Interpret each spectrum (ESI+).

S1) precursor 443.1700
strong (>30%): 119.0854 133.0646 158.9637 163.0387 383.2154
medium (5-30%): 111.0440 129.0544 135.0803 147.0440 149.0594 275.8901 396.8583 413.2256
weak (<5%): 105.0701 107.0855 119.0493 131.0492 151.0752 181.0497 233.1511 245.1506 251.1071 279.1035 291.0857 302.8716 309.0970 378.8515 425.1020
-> Low-mass fragments fit 135.0803 C9H11O+, 129.0544 C6H9O3+, 119.0854 C9H11+, 111.0440 C6H7O2+. Formula: undetermined. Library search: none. Retention time: 7.8 min.

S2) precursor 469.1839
strong (>30%): 469.1827 [C26H29O8+ (precursor)]
medium (5-30%): 149.0229 [C8H5O3+] 217.0857 [C13H13O3+] 235.0967 [C13H15O4+] 401.1222 [C21H21O8+ loss of C5H8] 454.1581
weak (<5%): 98.8755 121.0292 [C7H5O2+] 133.0646 [C9H9O+] 135.0804 [C9H11O+] 166.0673 172.9740 181.0863 [C10H13O3+] 182.1305 198.1476 210.1847 221.7720 242.9554 251.7320 286.0855 297.0390 [C16H9O6+] 299.0177 331.1142 362.3291 392.3370 406.2170 409.1702 449.1147 451.1747 [C26H27O7+ loss of H2O]
-> Best ion formula, uncertain: C26H29O8+. Retention time: 7.9 min.

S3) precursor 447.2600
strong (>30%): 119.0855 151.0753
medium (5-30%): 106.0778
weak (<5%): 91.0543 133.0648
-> Low-mass fragments fit 119.0855 C9H11+. Tentative formulas, best first: C22H39O9+, score 0.10. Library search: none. Retention time: 8.2 min.

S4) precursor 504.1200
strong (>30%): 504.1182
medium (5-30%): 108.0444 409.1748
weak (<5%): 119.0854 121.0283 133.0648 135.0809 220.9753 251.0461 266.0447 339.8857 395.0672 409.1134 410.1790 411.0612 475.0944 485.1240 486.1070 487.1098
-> Low-mass fragments fit 119.0854 C9H11+, 108.0444 C6H6NO+. Formula: undetermined. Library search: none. Retention time: 8.3 min.

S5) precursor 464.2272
strong (>30%): 226.1798 [C13H24NO2+] 270.2057 [C15H28NO3+] 404.9352
medium (5-30%): 119.0855 [C9H11+] 126.0219 129.0541 [C6H9O3+] 132.0450 167.0699 [C9H11O3+] 193.1033 197.0385 206.1293 [C13H18O2+•] 231.1214 [C11H19O5+] 271.1187 [C16H17NO3+•] 315.1272 404.9806 418.2924 446.0003
-> Best ion formula, uncertain: C24H34NO8+. This scan alone may not settle the call. Retention time: 8.3 min.

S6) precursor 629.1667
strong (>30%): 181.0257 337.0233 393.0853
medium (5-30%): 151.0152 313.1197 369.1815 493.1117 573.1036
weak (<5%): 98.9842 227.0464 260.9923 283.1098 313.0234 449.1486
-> Tentative formulas, best first: C20H38O20P+, score 0.69; C25H34NaO17+, score 0.28. The first would be C20H37O20P as [M+H]+. Assuming C20H38O20P+: fragments: 573.1036 C16H30O20P+, 493.1117 C19H26O13P+, 393.0853 C11H21O15+, 337.0233 C7H13O15+, 313.1197 C15H22O5P+, 181.0257 C5H10O5P+, 151.0152 C4H8O4P+, 98.9842 H4O4P+. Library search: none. Retention time: 8.4 min.

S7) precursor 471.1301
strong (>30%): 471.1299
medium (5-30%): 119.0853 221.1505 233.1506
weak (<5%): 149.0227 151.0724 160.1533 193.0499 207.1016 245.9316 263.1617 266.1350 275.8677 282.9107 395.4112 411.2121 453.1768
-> Low-mass fragments fit 119.0853 C9H11+. Tentative formulas, best first: C15H28NaO15+, score 0.13. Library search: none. Retention time: 8.5 min.

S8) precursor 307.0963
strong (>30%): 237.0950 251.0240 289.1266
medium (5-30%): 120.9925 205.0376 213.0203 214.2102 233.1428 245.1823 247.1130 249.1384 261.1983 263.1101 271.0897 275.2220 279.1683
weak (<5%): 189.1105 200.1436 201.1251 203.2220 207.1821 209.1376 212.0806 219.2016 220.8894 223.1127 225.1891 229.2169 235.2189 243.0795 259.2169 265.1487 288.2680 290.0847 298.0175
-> Ion formula C19H15O4+; adduct and structure open. This scan alone may not settle the call. Much of the strong signal is not assigned to this ion. Retention time: 8.6 min.

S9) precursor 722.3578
strong (>30%): 187.0962 [C9H15O4+]
medium (5-30%): 101.0599 [C5H9O2+] 111.0440 [C6H7O2+] 169.0859 [C9H13O3+] 227.1280 [C12H19O4+] 245.1381 [C12H21O5+] 373.1852 [C18H29O8+]
weak (<5%): 129.0544 [C6H9O3+]
-> C33H56NO16+; most likely C33H52O16 as [M+NH4]+. No structure assigned. Class: Carboxylic acids and derivatives. Retention time: 8.6 min.

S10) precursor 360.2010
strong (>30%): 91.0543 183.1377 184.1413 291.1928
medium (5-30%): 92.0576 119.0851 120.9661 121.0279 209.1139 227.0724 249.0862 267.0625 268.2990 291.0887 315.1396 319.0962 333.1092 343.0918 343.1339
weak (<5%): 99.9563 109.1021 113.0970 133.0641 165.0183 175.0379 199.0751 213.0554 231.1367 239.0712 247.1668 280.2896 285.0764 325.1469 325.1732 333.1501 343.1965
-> Low-mass fragments fit 119.0851 C9H11+, 91.0543 C7H7+. Commonly read as 91.0543 (benzyl or tropylium), though other structures fit. Formula: undetermined. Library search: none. Retention time: 8.7 min.

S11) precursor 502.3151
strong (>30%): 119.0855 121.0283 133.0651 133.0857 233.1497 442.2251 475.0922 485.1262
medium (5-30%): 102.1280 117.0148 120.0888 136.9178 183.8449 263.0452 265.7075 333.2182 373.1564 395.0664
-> Low-mass fragments fit 133.0857 C6H13O3+, 119.0855 C9H11+, 102.1280 C6H16N+. Commonly read as 133.0857 (polyethylene glycol unit), though other structures fit. Formula: undetermined. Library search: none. Retention time: 8.8 min.

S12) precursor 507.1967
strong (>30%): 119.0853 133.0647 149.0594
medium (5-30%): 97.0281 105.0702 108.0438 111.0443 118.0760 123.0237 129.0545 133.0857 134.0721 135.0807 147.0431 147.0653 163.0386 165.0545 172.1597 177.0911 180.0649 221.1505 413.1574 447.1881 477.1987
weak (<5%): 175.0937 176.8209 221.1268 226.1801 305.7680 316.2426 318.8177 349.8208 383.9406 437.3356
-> Low-mass fragments fit 135.0807 C9H11O+, 133.0857 C6H13O3+, 129.0545 C6H9O3+, 119.0853 C9H11+, 111.0443 C6H7O2+, 105.0702 C8H9+, 97.0281 C5H5O2+. Tentative formulas, best first: C24H31N2O10+, score 0.35. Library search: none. Retention time: 8.8 min.

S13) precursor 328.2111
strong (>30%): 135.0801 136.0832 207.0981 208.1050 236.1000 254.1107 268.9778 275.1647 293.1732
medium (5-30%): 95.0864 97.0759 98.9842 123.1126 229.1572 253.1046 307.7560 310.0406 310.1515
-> C17H30NO5+; most likely C17H26O5 as [M+NH4]+. No structure assigned. Retention time: 9.0 min.

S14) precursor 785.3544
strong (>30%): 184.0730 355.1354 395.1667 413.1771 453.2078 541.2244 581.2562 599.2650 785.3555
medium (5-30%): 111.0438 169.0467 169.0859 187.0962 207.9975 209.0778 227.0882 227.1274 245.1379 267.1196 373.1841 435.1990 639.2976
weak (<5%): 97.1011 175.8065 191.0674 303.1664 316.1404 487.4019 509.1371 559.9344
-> Mass differences fit C6H10O4 to 639.2976. Low-mass fragments fit 111.0438 C6H7O2+. Formula: undetermined. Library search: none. Retention time: 9.0 min.

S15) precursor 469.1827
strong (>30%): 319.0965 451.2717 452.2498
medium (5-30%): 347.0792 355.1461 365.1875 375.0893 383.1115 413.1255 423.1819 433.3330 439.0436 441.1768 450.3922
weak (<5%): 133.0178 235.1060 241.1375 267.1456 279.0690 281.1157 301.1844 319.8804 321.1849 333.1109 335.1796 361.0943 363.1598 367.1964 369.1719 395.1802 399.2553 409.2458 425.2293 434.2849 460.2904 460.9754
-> Best ion formula, uncertain: C24H30NaO8+. This scan alone may not settle the call. Retention time: 9.2 min.

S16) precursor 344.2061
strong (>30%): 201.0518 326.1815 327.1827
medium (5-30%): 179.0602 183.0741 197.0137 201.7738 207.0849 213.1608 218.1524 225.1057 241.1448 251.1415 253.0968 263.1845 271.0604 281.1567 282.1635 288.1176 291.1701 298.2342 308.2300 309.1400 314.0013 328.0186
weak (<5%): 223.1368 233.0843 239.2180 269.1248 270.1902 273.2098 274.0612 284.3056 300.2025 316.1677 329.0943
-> Best ion formula, uncertain: C17H30NO6+. This scan alone may not settle the call. Much of the strong signal is not assigned to this ion. Retention time: 9.2 min.

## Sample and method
Organism or sample type: Homo sapiens
Instrument: LTQ Orbitrap Velos
Preparation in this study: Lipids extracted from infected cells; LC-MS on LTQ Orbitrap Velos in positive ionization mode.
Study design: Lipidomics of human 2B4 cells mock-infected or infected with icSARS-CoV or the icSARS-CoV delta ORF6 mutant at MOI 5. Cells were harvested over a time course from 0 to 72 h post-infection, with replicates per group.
Dose: MOI 5
Treatment: icSARS-CoV delta ORF6 mutant infection
Method: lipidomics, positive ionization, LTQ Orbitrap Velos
Material: cells
Strain: 2B4
Time: 12 h post-infection
Title: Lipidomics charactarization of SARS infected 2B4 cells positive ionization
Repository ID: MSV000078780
